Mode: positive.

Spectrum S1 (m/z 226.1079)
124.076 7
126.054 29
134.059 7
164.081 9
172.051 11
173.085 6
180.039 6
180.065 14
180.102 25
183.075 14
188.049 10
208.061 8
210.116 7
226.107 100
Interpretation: Ion formula probably C11H16NO4+. Elutes at 3.2 min.

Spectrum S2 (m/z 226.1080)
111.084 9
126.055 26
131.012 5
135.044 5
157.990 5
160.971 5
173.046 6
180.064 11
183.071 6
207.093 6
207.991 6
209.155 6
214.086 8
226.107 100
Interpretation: Ion formula probably C11H16NO4+. Elutes at 3.2 min.

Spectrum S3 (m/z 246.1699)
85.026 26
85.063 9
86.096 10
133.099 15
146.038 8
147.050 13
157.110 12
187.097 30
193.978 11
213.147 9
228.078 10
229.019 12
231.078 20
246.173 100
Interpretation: Ion formula probably C12H24NO4+. Elutes at 3.2 min.

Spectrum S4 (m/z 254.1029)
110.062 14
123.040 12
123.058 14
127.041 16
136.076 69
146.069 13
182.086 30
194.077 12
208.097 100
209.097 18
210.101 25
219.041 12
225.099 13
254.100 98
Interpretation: Precursor loses CH2O2 to 208.097. No formula scored well. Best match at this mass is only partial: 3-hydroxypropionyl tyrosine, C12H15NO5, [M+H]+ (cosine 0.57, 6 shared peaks). Elutes at 3.3 min.

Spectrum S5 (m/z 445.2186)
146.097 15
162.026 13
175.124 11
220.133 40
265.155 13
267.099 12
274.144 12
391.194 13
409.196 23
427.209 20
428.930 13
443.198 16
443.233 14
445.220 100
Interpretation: Precursor loses H2O to 427.209, 2 H2O to 409.196, C6H12O6 to 265.155. Fragments with one fitting formula: 146.097 C10H12N+. No formula scored well. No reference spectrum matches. Elutes at 3.3 min.

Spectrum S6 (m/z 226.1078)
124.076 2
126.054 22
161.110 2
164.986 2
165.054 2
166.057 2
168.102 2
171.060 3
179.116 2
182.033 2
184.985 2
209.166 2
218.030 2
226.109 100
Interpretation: Ion formula probably C11H16NO4+. Estimated probability 0.61. Elutes at 3.3 min.
Peak assignments: 226.109 = C11H16NO4+ (precursor); 168.102 = C9H14NO2+ (C2H2O2 lost); 165.054 = C9H9O3+ (C2H7NO lost); 126.054 = C6H8NO2+; 124.076 = C7H10NO+

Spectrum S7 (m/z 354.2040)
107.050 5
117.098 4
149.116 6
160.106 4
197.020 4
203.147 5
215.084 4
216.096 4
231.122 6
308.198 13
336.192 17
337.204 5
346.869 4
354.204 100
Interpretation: Precursor loses H2O to 336.192, CH2O2 to 308.198. Fragments with one fitting formula: 107.050 C7H7O+. Candidate ion formulas, none certain: C17H28N3O5+ (score 0.30, explains 54%); C15H33NO6P+ (score 0.12, explains 54%). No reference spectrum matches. Elutes at 3.3 min.

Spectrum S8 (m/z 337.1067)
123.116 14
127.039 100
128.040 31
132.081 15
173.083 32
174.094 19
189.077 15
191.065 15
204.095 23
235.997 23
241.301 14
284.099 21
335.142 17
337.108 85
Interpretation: Fragments with one fitting formula: 132.081 C9H10N+. Candidate ion formulas, none certain: C12H21N2O7S+ (score 0.09, explains 69%). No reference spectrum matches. Elutes at 3.4 min.

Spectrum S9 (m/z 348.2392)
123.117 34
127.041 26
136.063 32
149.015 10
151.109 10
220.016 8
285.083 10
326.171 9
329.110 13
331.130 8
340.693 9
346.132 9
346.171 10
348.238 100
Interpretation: Fragments with one fitting formula: 123.117 C9H15+. No formula scored well. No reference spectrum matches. Elutes at 3.4 min.

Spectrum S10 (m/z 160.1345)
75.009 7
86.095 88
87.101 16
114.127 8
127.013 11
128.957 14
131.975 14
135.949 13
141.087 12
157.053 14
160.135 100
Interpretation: Ion formula probably C8H18NO2+. A better scan would help confirm this. Elutes at 3.4 min.

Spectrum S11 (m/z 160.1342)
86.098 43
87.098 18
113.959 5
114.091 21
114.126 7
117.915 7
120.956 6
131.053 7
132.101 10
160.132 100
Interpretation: Ion formula probably C8H18NO2+. A better scan would help confirm this. Elutes at 3.4 min.

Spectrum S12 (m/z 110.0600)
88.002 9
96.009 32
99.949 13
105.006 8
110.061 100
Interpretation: Ion formula C6H8NO+; adduct and structure open. Elutes at 3.4 min.

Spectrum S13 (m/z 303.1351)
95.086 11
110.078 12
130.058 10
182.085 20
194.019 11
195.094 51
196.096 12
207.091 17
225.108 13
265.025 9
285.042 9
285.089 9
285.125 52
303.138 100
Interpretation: Precursor loses H2O to 285.125. Fragments with one fitting formula: 95.086 C7H11+. No formula scored well. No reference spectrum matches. Elutes at 3.4 min.

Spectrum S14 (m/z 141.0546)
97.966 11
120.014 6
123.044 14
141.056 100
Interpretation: Likely formula C7H8O3 ([M+H]+, ion C7H9O3+). Elutes at 3.4 min.

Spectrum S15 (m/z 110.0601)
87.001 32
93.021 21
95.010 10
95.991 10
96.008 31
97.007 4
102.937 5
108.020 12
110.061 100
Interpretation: Ion formula C6H8NO+; adduct and structure open. A better scan would help confirm this. Elutes at 3.4 min.

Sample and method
Organism or sample type: Mus musculus
Acquired on: Bruker impact HD (Q-TOF)
Run details: material: maternal liver; time: embryonic day 17.5
Data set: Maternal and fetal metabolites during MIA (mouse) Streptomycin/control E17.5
